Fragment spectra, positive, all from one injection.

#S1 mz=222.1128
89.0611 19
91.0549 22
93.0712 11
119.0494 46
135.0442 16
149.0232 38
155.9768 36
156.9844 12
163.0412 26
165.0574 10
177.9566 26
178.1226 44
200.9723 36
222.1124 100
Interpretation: Tentative composition C12H16NO3+. (p = 0.90). Elutes at 5.0 min.
Annotated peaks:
  91.0549: C7H7+ (loss of C5H9NO3)
  93.0712: C7H9+ (loss of C5H7NO3)
  119.0494: C8H7O+ (loss of C4H9NO2)
  135.0442: C8H7O2+ (loss of C4H9NO)
  149.0232: C8H5O3+ (loss of C4H11N)
  178.1226: C11H16NO+ (loss of CO2)
  222.1124: C12H16NO3+ (precursor)

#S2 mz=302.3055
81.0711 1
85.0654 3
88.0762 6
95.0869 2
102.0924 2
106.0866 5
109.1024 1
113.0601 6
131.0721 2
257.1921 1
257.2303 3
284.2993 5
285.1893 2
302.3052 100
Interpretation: Ion formula C18H40NO2+; adduct and structure open. Elutes at 5.0 min.

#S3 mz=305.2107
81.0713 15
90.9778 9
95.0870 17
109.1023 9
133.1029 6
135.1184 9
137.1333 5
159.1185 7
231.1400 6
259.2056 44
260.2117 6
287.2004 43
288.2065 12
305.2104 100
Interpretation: Mass differences fit H2O to 287.2004, CH2O2 to 259.2056. Fragments with one fitting formula: 137.1333 C10H17+, 109.1023 C8H13+. No formula scored well. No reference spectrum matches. Elutes at 5.0 min.

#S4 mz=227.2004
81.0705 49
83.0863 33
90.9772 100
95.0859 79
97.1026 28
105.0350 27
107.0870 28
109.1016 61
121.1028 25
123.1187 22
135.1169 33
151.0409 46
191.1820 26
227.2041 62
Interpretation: Fragments with one fitting formula: 109.1016 C8H13+, 95.0859 C7H11+, 83.0863 C6H11+, 81.0705 C6H9+. No formula scored well. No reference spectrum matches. Elutes at 5.1 min.

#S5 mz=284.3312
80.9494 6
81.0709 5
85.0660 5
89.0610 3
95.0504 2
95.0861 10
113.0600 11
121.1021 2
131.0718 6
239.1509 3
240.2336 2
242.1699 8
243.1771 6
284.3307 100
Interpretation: Tentative composition C19H42N+. Elutes at 5.1 min.

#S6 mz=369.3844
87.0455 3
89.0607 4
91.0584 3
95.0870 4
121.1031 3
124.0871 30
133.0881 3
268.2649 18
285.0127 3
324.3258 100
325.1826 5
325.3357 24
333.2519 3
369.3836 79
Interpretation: Tentative composition C23H49N2O+. Elutes at 5.1 min.

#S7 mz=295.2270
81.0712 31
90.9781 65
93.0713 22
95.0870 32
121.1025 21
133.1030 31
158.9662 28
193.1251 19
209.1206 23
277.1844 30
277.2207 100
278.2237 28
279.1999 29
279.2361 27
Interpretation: Ion formula C18H31O3+; adduct and structure open. Elutes at 5.1 min.

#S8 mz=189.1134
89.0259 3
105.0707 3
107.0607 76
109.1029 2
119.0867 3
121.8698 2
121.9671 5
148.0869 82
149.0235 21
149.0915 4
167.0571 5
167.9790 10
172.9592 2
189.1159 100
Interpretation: Ranked ion formulas (unconfirmed): C10H13N4+ (score 0.59, explains 46%). If right, neutral C10H12N4, [M+H]+. Under C10H13N4+: fragments: 148.0869 C8H10N3+, 107.0607 C6H7N2+. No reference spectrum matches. Elutes at 5.1 min.

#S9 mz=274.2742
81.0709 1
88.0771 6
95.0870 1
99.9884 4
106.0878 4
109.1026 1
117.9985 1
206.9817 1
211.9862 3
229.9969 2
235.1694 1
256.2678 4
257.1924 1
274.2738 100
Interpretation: Ion formula C16H36NO2+; adduct and structure open. Elutes at 5.1 min.

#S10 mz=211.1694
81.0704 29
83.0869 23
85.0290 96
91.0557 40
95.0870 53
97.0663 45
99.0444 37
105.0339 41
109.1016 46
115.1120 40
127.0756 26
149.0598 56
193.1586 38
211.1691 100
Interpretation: Likely formula C13H22O2 ([M+H]+, ion C13H23O2+). Elutes at 5.1 min.

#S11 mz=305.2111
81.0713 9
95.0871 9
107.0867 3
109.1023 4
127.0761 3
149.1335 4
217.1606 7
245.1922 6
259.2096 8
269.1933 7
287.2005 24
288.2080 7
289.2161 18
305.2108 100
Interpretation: Ion formula C19H29O3+; adduct and structure open. Elutes at 5.1 min.

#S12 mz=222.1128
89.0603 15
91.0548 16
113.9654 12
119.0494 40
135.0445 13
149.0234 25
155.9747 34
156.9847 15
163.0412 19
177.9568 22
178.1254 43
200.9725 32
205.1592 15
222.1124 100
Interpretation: Tentative composition C12H16NO3+. Elutes at 5.1 min.

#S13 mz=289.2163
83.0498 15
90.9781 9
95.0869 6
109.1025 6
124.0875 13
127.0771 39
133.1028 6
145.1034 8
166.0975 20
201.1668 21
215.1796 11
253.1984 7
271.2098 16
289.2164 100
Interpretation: Ion formula C19H29O2+; adduct and structure open. Elutes at 5.1 min.

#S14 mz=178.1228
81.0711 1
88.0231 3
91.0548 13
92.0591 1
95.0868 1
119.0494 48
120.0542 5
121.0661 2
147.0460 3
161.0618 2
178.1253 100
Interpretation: Mass differences fit C3H9N to 119.0494. Ranked ion formulas (unconfirmed): C11H16NO+ (score 0.63, explains 48%). If right, neutral C11H15NO, [M+H]+. Under C11H16NO+: assigned ions: 119.0494 C8H7O+, 91.0548 C7H7+. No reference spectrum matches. Elutes at 5.2 min.

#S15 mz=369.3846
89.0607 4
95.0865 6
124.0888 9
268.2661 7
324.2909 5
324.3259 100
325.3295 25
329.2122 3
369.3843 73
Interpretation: Ion formula C23H49N2O+; adduct and structure open. This scan alone may not settle the call. Elutes at 5.2 min.

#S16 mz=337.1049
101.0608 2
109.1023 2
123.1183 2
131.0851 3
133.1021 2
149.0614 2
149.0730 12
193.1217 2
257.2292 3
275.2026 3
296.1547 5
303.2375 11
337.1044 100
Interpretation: Tentative composition C18H18NaO5+. This scan alone may not settle the call. Elutes at 5.2 min.

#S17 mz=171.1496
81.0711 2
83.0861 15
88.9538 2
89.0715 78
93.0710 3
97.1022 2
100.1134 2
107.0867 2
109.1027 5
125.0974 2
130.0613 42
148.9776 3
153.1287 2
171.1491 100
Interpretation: Likely formula C9H18N2O ([M+H]+, ion C9H19N2O+). (p = 0.88). Elutes at 5.2 min.
Annotated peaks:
  83.0861: C6H11+ (loss of C3H8N2O)
  89.0715: C3H9N2O+ (loss of C6H10)
  171.1491: C9H19N2O+ (precursor)
Candidates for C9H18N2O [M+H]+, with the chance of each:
  0.12 1-Cyclohexyl-3-ethylurea, CCNC(=O)NC1CCCCC1
  0.88 other

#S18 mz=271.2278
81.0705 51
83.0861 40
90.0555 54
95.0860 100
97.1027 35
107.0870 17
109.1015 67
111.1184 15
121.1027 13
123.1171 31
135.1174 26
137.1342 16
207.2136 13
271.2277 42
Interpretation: Likely formula C16H30O3 ([M+H]+, ion C16H31O3+). This scan alone may not settle the call. (p = 0.79). Elutes at 5.2 min.
Annotated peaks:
  81.0705: C6H9+ (loss of C10H22O3)
  83.0861: C6H11+ (loss of C10H20O3)
  95.0860: C7H11+ (loss of C9H20O3)
  109.1015: C8H13+ (loss of C8H18O3)
  123.1171: C9H15+ (loss of C7H16O3)
  135.1174: C10H15+ (loss of C6H16O3)
  271.2277: C16H31O3+ (precursor)

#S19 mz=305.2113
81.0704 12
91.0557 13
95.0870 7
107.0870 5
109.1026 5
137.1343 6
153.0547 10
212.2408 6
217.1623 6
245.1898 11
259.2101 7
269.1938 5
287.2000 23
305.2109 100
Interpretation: Ion formula C19H29O3+; adduct and structure open. Elutes at 5.2 min.

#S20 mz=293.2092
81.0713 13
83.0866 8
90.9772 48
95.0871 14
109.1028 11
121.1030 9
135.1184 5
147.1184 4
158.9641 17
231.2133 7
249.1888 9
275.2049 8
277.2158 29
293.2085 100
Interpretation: Tentative composition C16H30NaO3+. Another ion of the same compound would help confirm this. Elutes at 5.2 min.

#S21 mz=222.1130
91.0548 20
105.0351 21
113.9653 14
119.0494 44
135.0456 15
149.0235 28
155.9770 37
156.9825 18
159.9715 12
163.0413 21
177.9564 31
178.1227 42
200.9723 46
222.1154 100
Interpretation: Mass differences fit C3H9N to 163.0413. Fragments with one fitting formula: 91.0548 C7H7+. Commonly read as 91.0548 (benzyl or tropylium), though other structures fit. No formula scored well. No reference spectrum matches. Elutes at 5.2 min.

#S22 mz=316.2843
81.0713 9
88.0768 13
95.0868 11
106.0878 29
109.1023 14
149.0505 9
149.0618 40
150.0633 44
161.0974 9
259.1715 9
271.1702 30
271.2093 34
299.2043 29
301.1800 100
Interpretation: Ion formula C18H38NO3+; adduct and structure open. This scan alone may not settle the call. Much of the strong signal is not assigned to this ion. Elutes at 5.3 min.

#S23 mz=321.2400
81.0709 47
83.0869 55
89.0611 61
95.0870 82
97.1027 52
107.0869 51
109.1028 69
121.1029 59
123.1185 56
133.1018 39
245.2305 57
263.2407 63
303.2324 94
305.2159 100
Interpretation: No formula scored well. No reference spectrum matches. Elutes at 5.4 min.

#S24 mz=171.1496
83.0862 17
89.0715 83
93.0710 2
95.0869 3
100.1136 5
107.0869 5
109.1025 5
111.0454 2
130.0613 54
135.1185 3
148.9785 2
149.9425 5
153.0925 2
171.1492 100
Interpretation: Likely formula C9H18N2O ([M+H]+, ion C9H19N2O+). (p = 0.87). Elutes at 5.4 min.
Annotated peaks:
  83.0862: C6H11+ (loss of C3H8N2O)
  89.0715: C3H9N2O+ (loss of C6H10)
  107.0869: C8H11+ (loss of CH8N2O)
  109.1025: C8H13+ (loss of CH6N2O)
  171.1492: C9H19N2O+ (precursor)
Candidates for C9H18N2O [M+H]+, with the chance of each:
  0.12 1-Cyclohexyl-3-ethylurea, CCNC(=O)NC1CCCCC1
  0.88 other

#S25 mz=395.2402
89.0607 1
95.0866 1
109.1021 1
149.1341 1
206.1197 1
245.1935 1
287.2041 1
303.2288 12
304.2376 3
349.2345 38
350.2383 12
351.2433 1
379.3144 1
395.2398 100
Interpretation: Tentative composition C20H36NaO6+. This scan alone may not settle the call. Elutes at 5.4 min.

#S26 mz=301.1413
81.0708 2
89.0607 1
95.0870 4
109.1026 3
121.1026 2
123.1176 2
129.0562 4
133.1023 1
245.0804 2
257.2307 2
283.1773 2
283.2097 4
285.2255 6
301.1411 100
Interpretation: Tentative composition C16H22NaO4+. This scan alone may not settle the call. Elutes at 5.4 min.

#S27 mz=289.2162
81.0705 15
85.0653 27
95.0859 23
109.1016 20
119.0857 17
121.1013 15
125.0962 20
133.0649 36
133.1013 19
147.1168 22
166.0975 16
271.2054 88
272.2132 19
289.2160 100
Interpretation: Ion formula C19H29O2+; adduct and structure open. (p = 1.00). Elutes at 5.4 min.
Annotated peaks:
  81.0705: C6H9+
  85.0653: C5H9O+
  95.0859: C7H11+ (loss of C12H18O2)
  109.1016: C8H13+ (loss of C11H16O2)
  119.0857: C9H11+ (loss of C10H18O2)
  121.1013: C9H13+ (loss of C10H16O2)
  125.0962: C8H13O+ (loss of C11H16O)
  133.0649: C9H9O+ (loss of C10H20O)
  133.1013: C10H13+ (loss of C9H16O2)
  147.1168: C11H15+ (loss of C8H14O2)
  289.2160: C19H29O2+ (precursor)

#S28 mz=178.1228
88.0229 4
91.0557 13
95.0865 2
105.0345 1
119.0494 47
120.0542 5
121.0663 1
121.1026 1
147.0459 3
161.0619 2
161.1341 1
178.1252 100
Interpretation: Mass differences fit C3H9N to 119.0494. Ranked ion formulas (unconfirmed): C11H16NO+ (score 0.19, explains 30%). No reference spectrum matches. Elutes at 5.4 min.

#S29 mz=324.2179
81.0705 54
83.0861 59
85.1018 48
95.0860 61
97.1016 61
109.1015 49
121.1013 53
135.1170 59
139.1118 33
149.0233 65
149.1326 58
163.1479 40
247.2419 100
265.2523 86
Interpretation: Likely formula C18H26O4 ([M+NH4]+, ion C18H30NO4+). (p = 0.93). Elutes at 5.5 min.
Annotated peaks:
  81.0705: C6H9+
  83.0861: C6H11+
  85.1018: C6H13+
  95.0860: C7H11+
  97.1016: C7H13+
  109.1015: C8H13+
  121.1013: C9H13+
  135.1170: C10H15+ (loss of C8H15NO4)
  139.1118: C9H15O+ (loss of C9H15NO3)
  149.0233: C8H5O3+ (loss of C10H25NO)
  149.1326: C11H17+ (loss of C7H13NO4)
  163.1479: C12H19+ (loss of C6H11NO4)

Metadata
Listed for the study as a whole: Homo sapiens, environmental samples
Acquired on: Orbitrap (Q-Exactive)
Preparation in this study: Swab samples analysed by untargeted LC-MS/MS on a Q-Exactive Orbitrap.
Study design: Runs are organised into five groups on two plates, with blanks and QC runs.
Material: swab
